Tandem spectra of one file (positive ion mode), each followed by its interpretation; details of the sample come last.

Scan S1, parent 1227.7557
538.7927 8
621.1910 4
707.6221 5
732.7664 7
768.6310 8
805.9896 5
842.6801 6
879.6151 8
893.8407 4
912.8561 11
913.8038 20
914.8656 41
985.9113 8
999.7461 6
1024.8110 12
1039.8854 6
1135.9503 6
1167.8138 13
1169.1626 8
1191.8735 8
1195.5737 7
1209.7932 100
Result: Tentative composition C60H111N2O23+. Another ion of the same compound would help confirm this. Much of the strong signal is not assigned to this ion. tR 49.6 min.

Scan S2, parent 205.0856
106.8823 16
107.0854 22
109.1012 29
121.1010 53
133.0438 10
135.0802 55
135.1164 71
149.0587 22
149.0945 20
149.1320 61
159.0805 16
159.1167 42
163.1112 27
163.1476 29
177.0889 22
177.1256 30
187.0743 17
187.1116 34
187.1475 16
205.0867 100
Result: Ion formula C12H13O3+; adduct and structure open. tR 49.7 min.

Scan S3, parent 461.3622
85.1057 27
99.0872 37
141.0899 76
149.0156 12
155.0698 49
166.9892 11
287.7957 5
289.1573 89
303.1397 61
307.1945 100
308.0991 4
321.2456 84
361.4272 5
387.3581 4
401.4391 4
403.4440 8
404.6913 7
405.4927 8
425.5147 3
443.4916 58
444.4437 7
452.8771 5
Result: Ion formula C29H49O4+; adduct and structure open. This scan alone may not settle the call. Much of the strong signal is not assigned to this ion. tR 49.8 min.

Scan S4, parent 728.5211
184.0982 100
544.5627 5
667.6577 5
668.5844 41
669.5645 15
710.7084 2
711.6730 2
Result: Tentative composition C40H75NO8P+. This scan alone may not settle the call. tR 49.9 min.

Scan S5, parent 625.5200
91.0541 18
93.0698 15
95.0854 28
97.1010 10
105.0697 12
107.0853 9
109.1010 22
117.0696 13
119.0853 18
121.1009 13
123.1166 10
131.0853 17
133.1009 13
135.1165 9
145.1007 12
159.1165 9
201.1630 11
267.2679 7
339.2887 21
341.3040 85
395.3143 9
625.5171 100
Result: Tentative composition C41H69O4+. tR 50.2 min.
Annotated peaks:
m/z 91.0541 C7H7+
m/z 93.0698 C7H9+
m/z 95.0854 C7H11+
m/z 97.1010 C7H13+
m/z 105.0697 C8H9+
m/z 107.0853 C8H11+
m/z 109.1010 C8H13+
m/z 117.0696 C9H9+
m/z 119.0853 C9H11+
m/z 121.1009 C9H13+
m/z 123.1166 C9H15+
m/z 131.0853 C10H11+
m/z 133.1009 C10H13+
m/z 135.1165 C10H15+
m/z 145.1007 C11H13+
m/z 159.1165 C12H15+
m/z 201.1630 C15H21+
m/z 267.2679 C18H35O+
m/z 339.2887 C21H39O3+
m/z 341.3040 C21H41O3+
m/z 395.3143 C24H43O4+
m/z 625.5171 C41H69O4+ (precursor)

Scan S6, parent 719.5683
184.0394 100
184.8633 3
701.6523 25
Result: C39H80N2O7P+; most likely C39H79N2O7P as [M+H]+. No structure assigned. This scan alone may not settle the call. tR 50.5 min.
Annotated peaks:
m/z 184.0394 C11H6NO2+

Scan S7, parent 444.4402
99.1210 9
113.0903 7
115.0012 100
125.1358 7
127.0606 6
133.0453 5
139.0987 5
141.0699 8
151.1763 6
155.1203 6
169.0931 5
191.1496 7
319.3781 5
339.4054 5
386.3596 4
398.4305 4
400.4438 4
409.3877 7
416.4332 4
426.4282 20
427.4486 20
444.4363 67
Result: Tentative composition C27H58NO3+. tR 50.6 min.

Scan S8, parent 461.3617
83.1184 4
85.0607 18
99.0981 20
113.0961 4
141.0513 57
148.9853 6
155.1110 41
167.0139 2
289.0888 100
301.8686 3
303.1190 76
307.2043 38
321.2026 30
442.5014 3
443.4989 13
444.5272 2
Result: Ion formula C29H49O4+; adduct and structure open. This scan alone may not settle the call. Much of the strong signal is not assigned to this ion. tR 50.7 min.

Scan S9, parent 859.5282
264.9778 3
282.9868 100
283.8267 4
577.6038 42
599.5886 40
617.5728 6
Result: Tentative composition C43H81NaO13P+. This scan alone may not settle the call. tR 50.7 min.

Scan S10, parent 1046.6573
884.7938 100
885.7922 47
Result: Tentative composition C52H97NNaO18+. This scan alone may not settle the call. tR 51.1 min.

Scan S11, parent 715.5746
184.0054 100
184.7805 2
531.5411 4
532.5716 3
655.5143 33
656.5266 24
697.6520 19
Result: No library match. Tentative formulas, best first: C40H80N2O6P+, score 0.13. tR 51.2 min.

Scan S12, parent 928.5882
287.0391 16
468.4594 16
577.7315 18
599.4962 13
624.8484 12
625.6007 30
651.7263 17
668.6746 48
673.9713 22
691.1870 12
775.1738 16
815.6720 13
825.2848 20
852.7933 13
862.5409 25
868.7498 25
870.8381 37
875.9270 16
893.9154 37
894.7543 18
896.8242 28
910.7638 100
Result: Tentative composition C49H87NO13P+. Much of the strong signal is not assigned to this ion. tR 51.4 min.

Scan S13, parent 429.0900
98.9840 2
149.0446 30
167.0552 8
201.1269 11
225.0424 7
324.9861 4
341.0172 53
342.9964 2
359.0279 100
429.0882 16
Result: Likely siloxane background ion. tR 51.5 min.

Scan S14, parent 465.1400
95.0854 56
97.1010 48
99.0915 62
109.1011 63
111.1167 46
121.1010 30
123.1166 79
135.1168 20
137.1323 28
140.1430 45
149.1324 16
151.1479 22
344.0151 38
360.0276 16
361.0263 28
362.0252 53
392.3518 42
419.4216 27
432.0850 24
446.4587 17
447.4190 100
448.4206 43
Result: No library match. Formula: undetermined. Fragments with one fitting formula: 151.1479 C11H19+, 149.1324 C11H17+, 140.1430 C9H18N+, 137.1323 C10H17+, 135.1168 C10H15+, 123.1166 C9H15+, 121.1010 C9H13+, 111.1167 C8H15+, 109.1011 C8H13+, 99.0915 C5H11N2+, 97.1010 C7H13+, 95.0854 C7H11+. tR 51.7 min.

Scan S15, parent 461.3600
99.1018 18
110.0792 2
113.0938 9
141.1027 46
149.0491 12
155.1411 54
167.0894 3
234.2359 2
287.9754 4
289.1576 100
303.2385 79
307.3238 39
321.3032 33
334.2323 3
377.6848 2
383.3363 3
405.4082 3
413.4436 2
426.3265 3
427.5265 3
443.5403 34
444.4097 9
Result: Tentative composition C29H49O4+. This scan alone may not settle the call. Much of the strong signal is not assigned to this ion. tR 52.0 min.

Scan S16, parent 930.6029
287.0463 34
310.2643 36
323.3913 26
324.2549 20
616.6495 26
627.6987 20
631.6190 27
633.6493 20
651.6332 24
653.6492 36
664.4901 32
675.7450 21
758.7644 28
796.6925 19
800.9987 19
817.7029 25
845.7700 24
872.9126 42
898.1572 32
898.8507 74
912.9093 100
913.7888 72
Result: Tentative composition C49H89NO13P+. Another ion of the same compound would help confirm this. Much of the strong signal is not assigned to this ion. tR 52.3 min.

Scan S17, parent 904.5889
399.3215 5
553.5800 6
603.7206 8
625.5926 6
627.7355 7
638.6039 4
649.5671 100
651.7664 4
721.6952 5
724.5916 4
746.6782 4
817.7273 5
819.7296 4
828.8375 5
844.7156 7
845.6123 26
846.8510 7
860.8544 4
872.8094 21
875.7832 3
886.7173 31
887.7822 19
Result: Probably PI 38:4, C47H83O13P, as [M+NH4]+. tR 52.9 min.
Annotated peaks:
m/z 625.5926 C43H77O2+
m/z 649.5671 C41H78O3P+

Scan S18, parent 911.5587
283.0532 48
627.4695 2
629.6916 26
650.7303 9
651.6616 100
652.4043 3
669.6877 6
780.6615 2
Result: Tentative composition C47H85NaO13P+. This scan alone may not settle the call. Much of the strong signal is not assigned to this ion. tR 53.1 min.

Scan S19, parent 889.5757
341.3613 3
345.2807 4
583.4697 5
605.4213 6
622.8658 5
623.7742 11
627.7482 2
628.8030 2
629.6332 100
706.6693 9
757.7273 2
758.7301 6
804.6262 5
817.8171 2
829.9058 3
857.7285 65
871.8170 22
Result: Tentative composition C47H86O13P+. This scan alone may not settle the call. Much of the strong signal is not assigned to this ion. tR 53.1 min.

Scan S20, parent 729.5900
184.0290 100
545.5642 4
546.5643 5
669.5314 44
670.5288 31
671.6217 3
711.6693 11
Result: Tentatively the lipid SM 36:2;O2 (C41H81N2O6P, [M+H]+). This scan alone may not settle the call. tR 53.1 min.
Annotated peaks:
m/z 545.5642 C38H73O+
m/z 546.5643 C37H72NO+
m/z 669.5314 C38H74N2O5P+ loss of C3H8O

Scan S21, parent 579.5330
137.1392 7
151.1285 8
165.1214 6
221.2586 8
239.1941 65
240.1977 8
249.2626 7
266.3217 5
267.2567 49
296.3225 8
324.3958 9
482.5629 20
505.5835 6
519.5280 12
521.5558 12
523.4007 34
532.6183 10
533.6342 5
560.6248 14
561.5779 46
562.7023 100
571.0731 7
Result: Ion formula C37H71O4+; adduct and structure open. This scan alone may not settle the call. tR 53.9 min.

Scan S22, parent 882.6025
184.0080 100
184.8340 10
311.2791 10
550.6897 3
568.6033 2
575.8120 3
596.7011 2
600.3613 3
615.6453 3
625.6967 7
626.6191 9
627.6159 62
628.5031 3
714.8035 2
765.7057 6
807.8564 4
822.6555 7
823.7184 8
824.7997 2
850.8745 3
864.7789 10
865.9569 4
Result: Tentative composition C52H85NO8P+. This scan alone may not settle the call. tR 54.2 min.

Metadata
Species: Homo sapiens
Mass spectrometer: LTQ Orbitrap Velos
Run details: material: primary lung fibroblasts; time: 36 h; treatment: icMERS-CoV infection; method: lipidomics LC-MS/MS, HSST3 column, positive mode
Title: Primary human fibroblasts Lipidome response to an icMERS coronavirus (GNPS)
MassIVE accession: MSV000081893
